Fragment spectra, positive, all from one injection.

{"SpectrumId": "F1", "Precursor": 352.0815, "Charge": "1+", "x": [118.0648, 130.0649, 136.0614, 148.0757, 160.0755, 172.0754, 177.1016, 178.0414, 190.0855, 220.0516, 226.9813, 227.0130, 233.0466, 245.0236, 257.0237, 258.0072, 269.0249, 270.0423, 281.0231, 287.0342, 288.0338, 299.0341, 300.0371, 311.0677, 317.0446], "relInt": [0.124, 0.109, 0.081, 0.070, 0.036, 0.057, 0.045, 0.145, 0.107, 0.040, 0.070, 0.034, 0.039, 0.158, 0.343, 0.054, 0.088, 0.040, 0.051, 1.000, 0.086, 0.931, 0.077, 0.052, 0.078], "annotation": ["C8H8N+", "C9H8N+", "", "C9H10NO+", "", "C11H10NO+", "C10H13N2O+", "C10H9ClN+", "C11H12NO2+", "C12H11ClNO+", "", "", "", "C10H11Cl2N2O+", "C11H11Cl2N2O+ (C2H9NO3 lost)", "C11H10Cl2NO2+ (C2H10N2O2 lost)", "", "", "C13H11Cl2N2O+ (H9NO3 lost)", "C12H13Cl2N2O2+ (CH7NO2 lost)", "", "C13H13Cl2N2O2+ (2 H2O + NH3 lost)", "", "", "C13H15Cl2N2O3+ (H2O + NH3 lost)"]}
Interpretation: [M+NH4]+ of C13H16Cl2N2O4; best candidate, uncertain: CC(=O)Nc1ccc(C(O)C(CO)NC(=O)C(Cl)Cl)cc1. Confidence 0.66. Elutes at 95 s.
Candidates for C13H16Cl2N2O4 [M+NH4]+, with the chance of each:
CC(=O)Nc1ccc(C(O)C(CO)NC(=O)C(Cl)Cl)cc1: 0.66
CC(=O)Nc1cccc(C(O)C(CO)NC(=O)C(Cl)Cl)c1 (in silico): 0.03
not listed: 0.31

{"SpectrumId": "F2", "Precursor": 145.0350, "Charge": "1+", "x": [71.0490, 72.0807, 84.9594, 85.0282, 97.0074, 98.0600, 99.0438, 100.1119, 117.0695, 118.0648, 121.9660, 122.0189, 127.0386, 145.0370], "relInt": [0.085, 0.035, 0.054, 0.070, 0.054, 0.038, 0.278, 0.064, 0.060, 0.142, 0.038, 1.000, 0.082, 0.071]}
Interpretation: By mass alone: 99.0438 C5H7O2+, 85.0282 C4H5O2+, 71.0490 C4H7O+. Elutes at 92 s.

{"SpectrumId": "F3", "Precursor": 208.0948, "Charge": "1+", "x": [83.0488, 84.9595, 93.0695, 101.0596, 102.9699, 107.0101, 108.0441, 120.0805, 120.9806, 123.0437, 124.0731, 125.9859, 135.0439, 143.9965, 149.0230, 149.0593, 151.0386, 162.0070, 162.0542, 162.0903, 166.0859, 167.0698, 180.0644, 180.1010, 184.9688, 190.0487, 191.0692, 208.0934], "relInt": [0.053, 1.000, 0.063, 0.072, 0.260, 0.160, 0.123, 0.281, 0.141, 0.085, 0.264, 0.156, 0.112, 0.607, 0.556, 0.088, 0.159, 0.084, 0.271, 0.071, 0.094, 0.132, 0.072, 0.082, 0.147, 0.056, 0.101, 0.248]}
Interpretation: Ion formula probably C9H15NNaO3+. This spectrum alone may not be enough to confirm it. Some main peaks are unassigned, so the spectrum may be mixed. Elutes at 89 s.

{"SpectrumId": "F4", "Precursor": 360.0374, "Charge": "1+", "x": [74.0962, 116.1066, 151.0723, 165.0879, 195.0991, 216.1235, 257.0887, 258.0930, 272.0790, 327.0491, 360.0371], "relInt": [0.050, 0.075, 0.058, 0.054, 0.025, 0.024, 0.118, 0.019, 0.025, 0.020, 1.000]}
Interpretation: By mass alone: 116.1066 C6H14NO+, 74.0962 C4H12N+. Elutes at 93 s.

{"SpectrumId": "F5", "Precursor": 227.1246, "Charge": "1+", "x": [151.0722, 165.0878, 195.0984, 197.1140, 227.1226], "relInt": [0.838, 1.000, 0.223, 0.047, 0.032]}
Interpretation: Precursor loses CH4O to 195.0984. Candidate ion formulas, none certain: C10H20NaO4+ 0.09. Elutes at 92 s.

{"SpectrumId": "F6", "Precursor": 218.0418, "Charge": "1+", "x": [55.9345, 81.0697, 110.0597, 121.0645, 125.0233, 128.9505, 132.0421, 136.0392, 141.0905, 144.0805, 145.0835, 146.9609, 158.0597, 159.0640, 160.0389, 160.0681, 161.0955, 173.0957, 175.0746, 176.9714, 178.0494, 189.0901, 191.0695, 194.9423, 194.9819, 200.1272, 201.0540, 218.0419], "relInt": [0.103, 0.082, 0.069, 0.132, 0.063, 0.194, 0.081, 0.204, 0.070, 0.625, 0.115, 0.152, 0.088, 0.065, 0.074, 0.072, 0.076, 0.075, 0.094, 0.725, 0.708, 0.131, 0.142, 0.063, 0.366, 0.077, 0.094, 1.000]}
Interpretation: Ion formula probably C9H9NNaO4+. A better scan would help confirm this. Elutes at 87 s.

{"SpectrumId": "F7", "Precursor": 287.1487, "Charge": "1+", "x": [69.0334, 113.0594, 118.0648, 130.0645, 142.0858, 142.1225, 166.0416, 172.0752, 176.0934, 177.1015, 191.0365, 223.0054, 223.9995, 227.0130, 242.0107, 245.0238, 246.0213, 269.0233], "relInt": [0.080, 1.000, 0.252, 0.034, 0.034, 0.094, 0.036, 0.031, 0.032, 0.053, 0.042, 0.065, 0.109, 0.043, 0.032, 0.142, 0.052, 0.052], "annotation": ["C4H5O+", "C6H9O2+", "", "", "", "", "", "", "", "", "", "", "", "", "", "", "", ""]}
Interpretation: [M+H]+ of C14H22O6; best candidate, uncertain: C=C(C)C(=O)OCCOCCOCCOC(=O)C(=C)C. Confidence 0.61. Elutes at 92 s.
Candidates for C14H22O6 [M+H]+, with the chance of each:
C=C(C)C(=O)OCCOCCOCCOC(=O)C(=C)C: 0.61
not listed: 0.39

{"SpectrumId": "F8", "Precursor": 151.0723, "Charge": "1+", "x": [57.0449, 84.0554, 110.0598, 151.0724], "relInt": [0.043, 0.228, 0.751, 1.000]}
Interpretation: By mass alone: 110.0598 C6H8NO+, 84.0554 C3H6N3+, 57.0449 C2H5N2+. Elutes at 91 s.

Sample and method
Organism: Alternaria
MS platform: Q Exactive
Preparation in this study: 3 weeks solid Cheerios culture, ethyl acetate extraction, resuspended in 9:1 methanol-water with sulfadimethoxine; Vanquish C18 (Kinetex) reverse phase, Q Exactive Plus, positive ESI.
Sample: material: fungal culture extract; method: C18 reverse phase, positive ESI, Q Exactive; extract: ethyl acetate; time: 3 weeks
Project: Chemical and Genetic Fungal Diversity
Tags: LCMS, ALTERNARIA
